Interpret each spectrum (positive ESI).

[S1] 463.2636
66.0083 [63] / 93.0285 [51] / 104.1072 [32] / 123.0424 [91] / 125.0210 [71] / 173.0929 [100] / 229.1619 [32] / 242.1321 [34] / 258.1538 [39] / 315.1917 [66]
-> Fragments with one fitting formula: 104.1072 C5H14NO+. It comes off at 3.0 min.

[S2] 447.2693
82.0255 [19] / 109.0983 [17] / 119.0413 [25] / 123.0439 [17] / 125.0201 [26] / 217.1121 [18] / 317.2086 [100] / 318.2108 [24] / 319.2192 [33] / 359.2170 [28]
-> Not annotated. It comes off at 3.0 min.

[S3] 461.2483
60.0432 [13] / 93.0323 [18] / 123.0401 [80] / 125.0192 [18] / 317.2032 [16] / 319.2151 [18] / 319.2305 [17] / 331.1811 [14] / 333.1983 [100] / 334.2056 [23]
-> Formula candidates: C22H41N2O4S2+ (92% of fragment height). Fragments with one fitting formula: 60.0432 C2H6NO+. It comes off at 3.1 min.

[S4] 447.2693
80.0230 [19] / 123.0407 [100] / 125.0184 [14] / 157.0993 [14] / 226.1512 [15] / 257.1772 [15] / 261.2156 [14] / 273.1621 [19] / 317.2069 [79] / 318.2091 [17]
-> Fragments with one fitting formula: 80.0230 C3H2N3+. It comes off at 2.9 min.

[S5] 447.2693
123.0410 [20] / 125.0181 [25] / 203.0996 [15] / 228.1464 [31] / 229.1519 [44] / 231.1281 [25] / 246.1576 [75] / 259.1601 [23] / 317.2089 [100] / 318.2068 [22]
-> Not annotated. It comes off at 3.0 min.

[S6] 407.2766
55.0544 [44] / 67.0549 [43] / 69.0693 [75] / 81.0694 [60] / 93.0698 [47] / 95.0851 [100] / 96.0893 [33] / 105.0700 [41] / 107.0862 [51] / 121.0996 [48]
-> Best ion formula, uncertain: C24H39O5+. It comes off at 3.0 min.
Fragment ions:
  55.0544: C4H7+
  67.0549: C5H7+
  69.0693: C5H9+
  81.0694: C6H9+
  93.0698: C7H9+
  95.0851: C7H11+
  105.0700: C8H9+
  107.0862: C8H11+
  121.0996: C9H13+

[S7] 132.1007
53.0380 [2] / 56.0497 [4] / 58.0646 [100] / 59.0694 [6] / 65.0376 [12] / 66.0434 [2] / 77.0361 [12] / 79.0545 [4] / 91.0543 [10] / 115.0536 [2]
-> Ion C6H14NO2+, likely [M+H]+ of C6H13NO2; structure open. It comes off at 3.0 min.
Candidates, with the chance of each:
  Alanine betaine, CC(C(=O)[O-])[N+](C)(C)C as [M+H]+ (32%)
  (2-methoxy-2-oxoethyl)-trimethylazanium, COC(=O)C[N+](C)(C)C as [M]+ (7%)
  Beta-alanine betaine, C[N+](C)(C)CCC(=O)[O-] as [M+H]+ (4%)
  (3-hydroxy-2-oxopropyl)-trimethylazanium, C[N+](C)(C)CC(=O)CO as [M]+ (4%)
  not listed (53%)
Fragment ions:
  58.0646: C3H8N+ loss of C3H6O2
  65.0376: C5H5+ loss of CH9NO2
  79.0545: C6H7+ loss of 2 H2O + NH3

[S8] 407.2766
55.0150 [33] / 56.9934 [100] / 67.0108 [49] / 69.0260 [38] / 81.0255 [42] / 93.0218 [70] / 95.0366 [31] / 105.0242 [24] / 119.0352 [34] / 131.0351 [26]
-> Ion formula C24H39O5+; adduct and structure open. A better scan would help confirm this. Some main peaks are unassigned, so the spectrum may be mixed. It comes off at 3.1 min.

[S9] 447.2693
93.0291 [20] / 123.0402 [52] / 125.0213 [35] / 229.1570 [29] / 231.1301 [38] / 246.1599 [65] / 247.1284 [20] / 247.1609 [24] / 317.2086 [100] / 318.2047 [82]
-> Unknown. It comes off at 3.0 min.

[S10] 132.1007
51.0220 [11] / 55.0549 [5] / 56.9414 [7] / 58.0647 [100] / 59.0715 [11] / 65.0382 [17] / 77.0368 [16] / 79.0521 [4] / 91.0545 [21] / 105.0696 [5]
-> Ion C6H14NO2+, likely [M+H]+ of C6H13NO2; structure open. It comes off at 3.0 min.
Candidates, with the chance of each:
  Alanine betaine, CC(C(=O)[O-])[N+](C)(C)C as [M+H]+ (32%)
  (2-methoxy-2-oxoethyl)-trimethylazanium, COC(=O)C[N+](C)(C)C as [M]+ (7%)
  Beta-alanine betaine, C[N+](C)(C)CCC(=O)[O-] as [M+H]+ (4%)
  (3-hydroxy-2-oxopropyl)-trimethylazanium, C[N+](C)(C)CC(=O)CO as [M]+ (4%)
  not listed (53%)
Fragment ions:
  51.0220: C4H3+ loss of C2H11NO2
  55.0549: C4H7+ loss of C2H7NO2
  58.0647: C3H8N+ loss of C3H6O2
  65.0382: C5H5+ loss of CH9NO2

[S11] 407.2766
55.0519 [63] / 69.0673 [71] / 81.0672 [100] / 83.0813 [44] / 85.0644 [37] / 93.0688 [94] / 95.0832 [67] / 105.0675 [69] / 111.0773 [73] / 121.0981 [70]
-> Ion formula C24H39O5+; adduct and structure open. Some main peaks are unassigned, so the spectrum may be mixed. It comes off at 3.0 min.

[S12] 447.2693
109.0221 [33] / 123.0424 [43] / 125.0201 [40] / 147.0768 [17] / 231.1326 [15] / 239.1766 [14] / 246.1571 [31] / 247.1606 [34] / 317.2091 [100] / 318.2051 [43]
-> No annotation. It comes off at 3.0 min.

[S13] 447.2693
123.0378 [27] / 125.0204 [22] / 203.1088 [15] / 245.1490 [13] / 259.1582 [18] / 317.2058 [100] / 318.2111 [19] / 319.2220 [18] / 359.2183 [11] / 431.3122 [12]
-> Unassigned. It comes off at 3.1 min.

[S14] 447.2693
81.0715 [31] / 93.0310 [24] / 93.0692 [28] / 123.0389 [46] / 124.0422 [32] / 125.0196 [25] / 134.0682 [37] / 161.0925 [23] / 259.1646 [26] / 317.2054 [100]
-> Not annotated. It comes off at 2.9 min.

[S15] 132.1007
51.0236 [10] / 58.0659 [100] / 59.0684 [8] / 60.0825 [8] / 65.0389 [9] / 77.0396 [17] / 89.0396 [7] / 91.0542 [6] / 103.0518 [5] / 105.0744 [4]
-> Ion formula C6H14NO2+; adduct and structure open. A better scan would help confirm this. It comes off at 3.0 min.
Candidates, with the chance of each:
  (3-hydroxy-2-oxopropyl)-trimethylazanium, C[N+](C)(C)CC(=O)CO as [M]+ (4%)
  Alanine betaine, CC(C(=O)[O-])[N+](C)(C)C as [M]+ (4%)
  (2-methoxy-2-oxoethyl)-trimethylazanium, COC(=O)C[N+](C)(C)C as [M]+ (3%)
  not listed (89%)
Fragment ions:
  51.0236: C4H3+ loss of C2H11NO2
  58.0659: C3H8N+ loss of C3H6O2
  65.0389: C5H5+ loss of CH9NO2

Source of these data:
Source given for the study: Marine sponges, algae and tunicates
Study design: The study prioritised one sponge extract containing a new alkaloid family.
Sample metadata: material: marine sponge n-BuOH extract; method: UPLC-QTOF MS/MS, Agilent 6545; extract: n-BuOH partition of EtOH extract
Project: Marine Specimens Lab
Repository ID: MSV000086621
